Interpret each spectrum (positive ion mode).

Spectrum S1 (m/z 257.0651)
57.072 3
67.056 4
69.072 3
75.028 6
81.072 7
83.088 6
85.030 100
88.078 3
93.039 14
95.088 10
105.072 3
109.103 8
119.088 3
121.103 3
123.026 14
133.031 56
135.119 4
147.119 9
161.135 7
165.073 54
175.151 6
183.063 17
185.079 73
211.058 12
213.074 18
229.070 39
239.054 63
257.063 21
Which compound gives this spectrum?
Tentative composition C9H14NaO7+. RT 6.4 min.

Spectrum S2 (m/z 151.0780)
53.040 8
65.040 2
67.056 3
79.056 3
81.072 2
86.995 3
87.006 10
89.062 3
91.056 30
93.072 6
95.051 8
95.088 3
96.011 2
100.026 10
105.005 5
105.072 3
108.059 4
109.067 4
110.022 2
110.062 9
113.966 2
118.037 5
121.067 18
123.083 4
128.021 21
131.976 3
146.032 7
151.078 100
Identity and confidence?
Precursor loses CO to 123.083, CH2O to 121.067, C2H2O to 109.067, C2H4O2 to 91.056. Formula: undetermined. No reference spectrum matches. RT 6.4 min.

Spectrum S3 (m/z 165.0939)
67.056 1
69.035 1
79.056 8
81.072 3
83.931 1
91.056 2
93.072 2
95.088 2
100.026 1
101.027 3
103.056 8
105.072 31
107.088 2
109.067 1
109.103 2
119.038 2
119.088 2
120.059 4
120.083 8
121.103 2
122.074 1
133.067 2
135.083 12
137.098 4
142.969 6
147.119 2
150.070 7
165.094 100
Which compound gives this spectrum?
Precursor loses CO to 137.098, CH2O to 135.083, C2H4O2 to 105.072. Formula: undetermined. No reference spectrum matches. RT 6.4 min.

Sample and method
Organism or sample type: Homo sapiens
Study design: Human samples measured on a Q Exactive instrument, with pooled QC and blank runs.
Sample metadata: method: Q Exactive
Study: data grenoble-08-06-2020-blabla
